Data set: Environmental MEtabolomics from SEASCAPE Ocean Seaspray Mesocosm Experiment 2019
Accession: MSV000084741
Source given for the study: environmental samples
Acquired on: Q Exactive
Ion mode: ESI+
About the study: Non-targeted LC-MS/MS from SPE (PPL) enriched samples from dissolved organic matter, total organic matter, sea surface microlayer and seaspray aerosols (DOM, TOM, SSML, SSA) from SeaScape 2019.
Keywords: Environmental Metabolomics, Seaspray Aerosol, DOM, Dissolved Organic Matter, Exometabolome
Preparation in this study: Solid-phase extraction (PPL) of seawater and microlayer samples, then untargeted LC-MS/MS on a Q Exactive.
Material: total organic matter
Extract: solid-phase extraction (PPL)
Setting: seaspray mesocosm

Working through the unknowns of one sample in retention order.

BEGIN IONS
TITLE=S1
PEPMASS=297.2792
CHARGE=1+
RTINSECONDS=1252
122.071 100
97.101 82 C7H13+
135.117 78 C10H15+
247.242 67 C18H31+
83.085 67 C6H11+
121.101 64 C9H13+
149.132 64 C11H17+
95.085 64 C7H11+
69.070 48 C5H9+
111.117 47 C8H15+
265.253 45 C18H33O+
81.070 44 C6H9+
109.101 44 C8H13+
107.085 43 C8H11+
163.149 39 C12H19+
97.064 35 C6H9O+
71.085 30 C5H11+
123.117 28 C9H15+
END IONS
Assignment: Composition C19H37O2+; not identified further. Class: Fatty Acyls.

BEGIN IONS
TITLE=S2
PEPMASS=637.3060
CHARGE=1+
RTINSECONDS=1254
337.025 100 C11H15O8P2+
393.087 57 C15H23O8P2+
525.182 29 C25H35O8P2+
338.028 20
526.185 20
394.091 18
147.117 17 C11H15+
469.119 17 C21H27O8P2+
239.047 14 C11H12O4P+
581.245 12 C29H43O8P2+
582.247 12
470.122 9
295.111 5
83.052 4
148.121 4
83.047 3
227.048 3
END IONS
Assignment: Best ion formula, uncertain: C33H51O8P2+.
Possible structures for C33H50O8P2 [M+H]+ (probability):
47% CC(C)(C)c1ccc(OP2(=O)OCC3(CO2)COP(=O)(Oc2ccc(C(C)(C)C)cc2C(C)(C)C)OC3)c(C(C)(C)C)c1
53% something else

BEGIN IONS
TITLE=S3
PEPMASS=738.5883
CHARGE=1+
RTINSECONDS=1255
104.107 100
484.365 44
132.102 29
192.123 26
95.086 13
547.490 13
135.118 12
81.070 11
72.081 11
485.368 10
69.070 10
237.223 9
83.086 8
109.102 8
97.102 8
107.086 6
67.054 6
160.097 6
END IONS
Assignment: By mass alone: 160.097 C7H14NO3+, 132.102 C6H14NO2+, 109.102 C8H13+, 107.086 C8H11+, 104.107 C5H14NO+, 97.102 C7H13+, 95.086 C7H11+, 83.086 C6H11+, 81.070 C6H9+, 72.081 C4H10N+, 69.070 C5H9+, 67.054 C5H7+.

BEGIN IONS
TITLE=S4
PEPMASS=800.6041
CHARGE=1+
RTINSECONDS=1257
104.107 100 C5H14NO+
132.102 32 C6H14NO2+
105.110 11
178.108 5 C7H16NO4+
86.096 4 C5H12N+
133.106 4
END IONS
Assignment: Best ion formula, uncertain: C48H82NO8+.

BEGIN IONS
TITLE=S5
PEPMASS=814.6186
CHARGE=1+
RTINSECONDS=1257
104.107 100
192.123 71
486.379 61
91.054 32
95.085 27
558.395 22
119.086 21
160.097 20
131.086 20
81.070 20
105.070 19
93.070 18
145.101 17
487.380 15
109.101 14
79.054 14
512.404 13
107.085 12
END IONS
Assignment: By mass alone: 160.097 C7H14NO3+, 145.101 C11H13+, 131.086 C10H11+, 119.086 C9H11+, 107.085 C8H11+, 105.070 C8H9+, 104.107 C5H14NO+, 95.085 C7H11+, 93.070 C7H9+, 91.054 C7H7+, 81.070 C6H9+, 79.054 C6H7+.

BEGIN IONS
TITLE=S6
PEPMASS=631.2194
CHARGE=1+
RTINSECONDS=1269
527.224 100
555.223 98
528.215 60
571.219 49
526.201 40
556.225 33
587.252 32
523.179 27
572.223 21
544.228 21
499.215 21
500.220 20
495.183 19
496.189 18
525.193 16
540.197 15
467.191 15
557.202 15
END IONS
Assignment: Best ion formula, uncertain: C36H31N4O7+. A better scan would help confirm this.

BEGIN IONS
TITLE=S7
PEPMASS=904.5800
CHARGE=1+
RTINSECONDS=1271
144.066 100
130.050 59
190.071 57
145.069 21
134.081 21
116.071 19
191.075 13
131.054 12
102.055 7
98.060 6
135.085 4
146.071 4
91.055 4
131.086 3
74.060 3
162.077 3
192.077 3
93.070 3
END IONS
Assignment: By mass alone: 144.066 C6H10NO3+, 134.081 C5H12NO3+, 130.050 C5H8NO3+, 116.071 C5H10NO2+, 102.055 C4H8NO2+, 98.060 C5H8NO+.

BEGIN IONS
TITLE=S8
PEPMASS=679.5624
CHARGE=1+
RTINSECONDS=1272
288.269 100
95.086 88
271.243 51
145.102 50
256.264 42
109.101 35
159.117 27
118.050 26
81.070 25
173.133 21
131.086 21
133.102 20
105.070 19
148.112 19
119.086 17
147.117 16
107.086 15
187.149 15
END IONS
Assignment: By mass alone: 173.133 C13H17+, 159.117 C12H15+, 148.112 C10H14N+, 147.117 C11H15+, 145.102 C11H13+, 133.102 C10H13+, 131.086 C10H11+, 119.086 C9H11+, 118.050 C4H8NO3+, 109.101 C8H13+, 107.086 C8H11+, 105.070 C8H9+, 95.086 C7H11+, 81.070 C6H9+.

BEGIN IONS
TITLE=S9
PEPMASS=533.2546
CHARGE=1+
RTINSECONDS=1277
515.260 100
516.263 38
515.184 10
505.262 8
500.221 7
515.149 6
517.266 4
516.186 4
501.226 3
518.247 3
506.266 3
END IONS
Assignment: Best ion formula, uncertain: C33H33N4O3+. A better scan would help confirm this. Some main peaks are unassigned, so the spectrum may be mixed.

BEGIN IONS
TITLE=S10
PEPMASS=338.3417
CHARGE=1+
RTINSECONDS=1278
97.101 100 C7H13+
83.085 79 C6H11+
135.117 72 C10H15+
338.342 61 C22H44NO+ precursor
95.085 59 C7H11+
69.070 59 C5H9+
121.101 51 C9H13+
111.117 51 C8H15+
149.132 50 C11H17+
109.101 45 C8H13+
81.070 42 C6H9+
114.091 41 C6H12NO+
303.305 41 C22H39+
100.076 37 C5H10NO+
71.085 35 C5H11+
128.107 33 C7H14NO+
111.080 31 C7H11O+
321.315 30 C22H41O+
END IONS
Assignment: Ion C22H44NO+, likely [M+H]+ of C22H43NO; structure open. Class: Fatty Acyls.

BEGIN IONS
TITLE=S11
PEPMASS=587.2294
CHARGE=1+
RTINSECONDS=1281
511.213 100 C33H27N4O2+
483.218 80
527.224 55
484.224 50
543.257 41
512.218 38
482.210 36
528.228 23
455.223 22
500.235 20 C33H30N3O2+
456.230 16
481.216 15 C33H27N3O+•
487.213 15 C31H27N4O2+
544.244 14
499.213 13 C32H27N4O2+
496.189 12 C32H24N4O2+•
485.233 11 C32H29N4O+
511.153 10
END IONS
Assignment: Best ion formula, uncertain: C35H31N4O5+.
Possible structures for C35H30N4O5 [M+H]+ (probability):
30% C=CC1=C(C)c2cc3[nH]c(cc4nc(c5c6[nH]c(cc1n2)c(C)c6C(O)=C5C(=O)OC)C(C=CC(=O)O)=C4C)c(C)c3C=C
10% C=CC1=C(C)c2cc3[nH]c(c(C=CC4OO4)c3C)c3c4nc(cc5[nH]c(cc1n2)c(C)c5C=C)C(C)=C4C(=O)C3C(=O)OC
60% something else

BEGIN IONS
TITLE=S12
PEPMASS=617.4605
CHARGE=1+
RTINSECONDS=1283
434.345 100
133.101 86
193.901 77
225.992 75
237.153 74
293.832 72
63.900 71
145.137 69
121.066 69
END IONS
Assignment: Composition C32H66NaO9+; not identified further. Another ion of the same compound would help confirm this.

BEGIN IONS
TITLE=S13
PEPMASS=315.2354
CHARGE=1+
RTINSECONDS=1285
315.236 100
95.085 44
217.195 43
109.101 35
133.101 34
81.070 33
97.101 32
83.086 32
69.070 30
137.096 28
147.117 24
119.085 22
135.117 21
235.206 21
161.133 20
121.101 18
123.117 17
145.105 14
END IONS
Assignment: Candidate ion formulas, none certain: C18H35O2S+, score 0.88. Assuming C18H35O2S+: fragments: 235.206 C16H27O+, 217.195 C16H25+, 161.133 C12H17+, 147.117 C11H15+, 145.105 C8H17S+, 137.096 C9H13O+, 135.117 C10H15+, 133.101 C10H13+, 123.117 C9H15+, 121.101 C9H13+, 119.085 C9H11+, 109.101 C8H13+, 97.101 C7H13+, 95.085 C7H11+, 83.086 C6H11+, 81.070 C6H9+, 69.070 C5H9+.

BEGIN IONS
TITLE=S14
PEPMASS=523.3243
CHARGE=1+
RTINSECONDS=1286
463.304 100 C25H44NaO6+
381.300 55 C23H41O4+
365.268 37
403.282 33 C23H40NaO4+
95.085 25 C7H11+
159.065 18 C7H11O4+
109.101 15 C8H13+
81.070 13 C6H9+
265.255 12
443.343 11
83.086 10 C6H11+
69.070 10 C5H9+
85.101 9 C6H13+
121.102 8 C9H13+
97.101 8 C7H13+
135.117 8 C10H15+
123.117 7 C9H15+
71.086 7 C5H11+
END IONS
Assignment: Ion C27H48NaO8+, likely [M+Na]+ of C27H48O8; structure open.
Possible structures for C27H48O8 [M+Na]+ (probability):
30% 2,3-diacetyloxypropyl 12-acetyloxyoctadecanoate, CCCCCCC(CCCCCCCCCCC(=O)OCC(COC(C)=O)OC(C)=O)OC(C)=O
13% 1,3-diacetyloxypropan-2-yl 12-acetyloxyoctadecanoate, CCCCCCC(CCCCCCCCCCC(=O)OC(COC(C)=O)COC(C)=O)OC(C)=O
10% CCCCCCCC(CCCCCCCCCC(=O)OCC(COC(C)=O)OC(C)=O)OC(C)=O
5% 2,3-diacetyloxypropyl 10-acetyloxyoctadecanoate, CCCCCCCCC(CCCCCCCCC(=O)OCC(COC(C)=O)OC(C)=O)OC(C)=O
4% 2,3-diacetyloxypropyl 3-acetyloxyoctadecanoate, CCCCCCCCCCCCCCCC(CC(=O)OCC(COC(C)=O)OC(C)=O)OC(C)=O
38% something else

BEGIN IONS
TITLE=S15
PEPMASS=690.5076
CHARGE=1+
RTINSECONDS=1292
236.150 100 C10H22NO5+
460.363 34
466.316 20
442.352 16 C25H48NO5+
144.101 14 C7H14NO2+
448.312 8
446.351 7
325.024 4
116.961 4
162.113 4 C7H16NO3+
354.788 4
574.359 4
458.350 4
561.102 4
525.467 4
599.535 4
131.059 4
END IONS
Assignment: Composition C37H73NO8P+; not identified further. Class: Glycerophospholipids. A better scan would help confirm this.

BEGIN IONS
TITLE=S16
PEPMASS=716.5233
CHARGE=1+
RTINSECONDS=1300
236.150 100 C10H22NO5+
458.348 25
446.350 14
144.102 14 C7H14NO2+
432.345 9
494.356 8
460.372 8
440.345 7
162.113 5 C7H16NO3+
649.582 4
520.371 4
601.313 4
104.107 3
518.744 3
132.887 3
91.054 3
390.407 3
316.749 3
END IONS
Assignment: Ion C39H75NO8P+, likely [M+H]+ of C39H74NO8P; structure open. Class: Glycerophospholipids. A better scan would help confirm this.

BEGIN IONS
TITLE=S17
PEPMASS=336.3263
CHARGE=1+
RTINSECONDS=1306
95.085 100 C7H11+
319.300 91 C22H39O+
81.070 72 C6H9+
301.289 70 C22H37+
109.101 64 C8H13+
83.085 60 C6H11+
97.101 60 C7H13+
336.325 50 C22H42NO+ precursor
121.101 44 C9H13+
69.070 38 C5H9+
123.117 35 C9H15+
147.117 33 C11H15+
111.117 28 C8H15+
161.133 26 C12H17+
114.091 25 C6H12NO+
135.117 25 C10H15+
107.086 24 C8H11+
67.054 24 C5H7+
END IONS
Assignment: A weak lead: FA 22:2 amide, C22H41NO, [M+H]+.

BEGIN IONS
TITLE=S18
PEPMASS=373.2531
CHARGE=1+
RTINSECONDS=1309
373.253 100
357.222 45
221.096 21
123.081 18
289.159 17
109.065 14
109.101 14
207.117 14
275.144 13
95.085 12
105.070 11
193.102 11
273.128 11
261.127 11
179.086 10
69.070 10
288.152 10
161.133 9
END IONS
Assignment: Candidate ion formulas, none certain: C27H33O+, score 0.86. Assuming C27H33O+: fragments: 357.222 C26H29O+, 289.159 C21H21O+, 275.144 C20H19O+, 273.128 C20H17O+, 261.127 C19H17O+, 221.096 C16H13O+, 207.117 C16H15+, 193.102 C15H13+, 179.086 C14H11+, 161.133 C12H17+, 123.081 C8H11O+, 109.101 C8H13+, 109.065 C7H9O+, 105.070 C8H9+, 95.085 C7H11+, 69.070 C5H9+.

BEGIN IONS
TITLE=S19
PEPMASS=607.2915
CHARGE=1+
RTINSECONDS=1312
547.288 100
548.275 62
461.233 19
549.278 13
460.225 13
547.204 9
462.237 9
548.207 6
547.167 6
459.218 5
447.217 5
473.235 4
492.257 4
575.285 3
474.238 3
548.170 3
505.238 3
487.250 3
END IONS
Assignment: Ion C36H39N4O5+, likely [M+H]+ of C36H38N4O5; structure open.

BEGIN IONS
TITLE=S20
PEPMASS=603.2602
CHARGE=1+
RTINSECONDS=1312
543.240 100 C34H31N4O3+
485.234 39
544.246 34 C34H32N4O3+•
471.217 11
483.220 9
501.230 9 C32H29N4O2+
571.235 7 C35H31N4O4+
543.171 6
515.248 6
486.240 6
470.209 5
472.227 5 C33H30NO2+
575.281 4
530.242 4
457.208 3
545.263 3
484.236 3
END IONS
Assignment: Best ion formula, uncertain: C36H35N4O5+.

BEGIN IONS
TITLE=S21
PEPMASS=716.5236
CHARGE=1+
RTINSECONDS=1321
95.085 100 C7H11+
81.070 73 C6H9+
135.117 68 C10H15+
109.101 65 C8H13+
121.101 65 C9H13+
83.085 50 C6H11+
97.101 44 C7H13+
69.070 43 C5H9+
280.263 39 C18H34NO+
149.133 34 C11H17+
237.222 33 C16H29O+
67.054 32 C5H7+
111.117 32 C8H15+
575.526 30
107.086 28 C8H11+
123.117 28 C9H15+
265.252 25 C18H33O+
93.070 23 C7H9+
END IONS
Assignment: Ion C39H75NO8P+, likely [M+H]+ of C39H74NO8P; structure open. Class: Glycerophospholipids.

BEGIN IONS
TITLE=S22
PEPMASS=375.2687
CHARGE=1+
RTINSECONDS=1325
375.269 100 C27H35O+ precursor
360.245 25 C26H32O+•
109.101 18 C8H13+
249.128 16 C18H17O+
223.112 16 C16H15O+
264.151 14 C19H20O+•
263.142 14
69.070 12 C5H9+
95.086 11 C7H11+
235.150 10
181.103 10
107.086 10 C8H11+
123.081 10 C8H11O+
195.118 10 C15H15+
121.102 9 C9H13+
209.134 9
81.070 9 C6H9+
137.133 9 C10H17+
END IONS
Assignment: Best ion formula, uncertain: C27H35O+.

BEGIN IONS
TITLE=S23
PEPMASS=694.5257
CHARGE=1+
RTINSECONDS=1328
262.254 100 C18H32N+
236.150 71 C10H22NO5+
460.364 23 C25H50NO6+
252.233 14 C16H30NO+
458.350 13
470.348 12 C26H48NO6+
484.453 11 C33H58NO+
472.363 11 C26H50NO6+
144.102 10 C7H14NO2+
468.457 9 C33H58N+
280.263 8 C18H34NO+
250.255 7
95.086 7 C7H11+
119.086 7 C9H11+
81.070 7 C6H9+
442.353 7 C25H48NO5+
452.340 7
432.340 6
END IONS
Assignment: A weak lead: HexCer 34:4;O2, C40H71NO8, [M+H]+.

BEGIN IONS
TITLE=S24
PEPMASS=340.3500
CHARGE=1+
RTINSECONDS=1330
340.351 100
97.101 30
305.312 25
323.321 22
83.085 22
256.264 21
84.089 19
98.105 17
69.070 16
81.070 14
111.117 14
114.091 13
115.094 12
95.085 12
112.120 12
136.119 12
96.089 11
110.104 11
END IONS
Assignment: Losses from the precursor: H2O + NH3 to 305.312. By mass alone: 111.117 C8H15+, 97.101 C7H13+, 83.085 C6H11+, 81.070 C6H9+, 69.070 C5H9+.

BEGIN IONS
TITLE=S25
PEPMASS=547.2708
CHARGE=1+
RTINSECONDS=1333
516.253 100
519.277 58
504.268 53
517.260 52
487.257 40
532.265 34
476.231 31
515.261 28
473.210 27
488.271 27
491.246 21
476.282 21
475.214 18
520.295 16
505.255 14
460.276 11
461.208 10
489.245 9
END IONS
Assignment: Losses from the precursor: CH2O to 517.260.
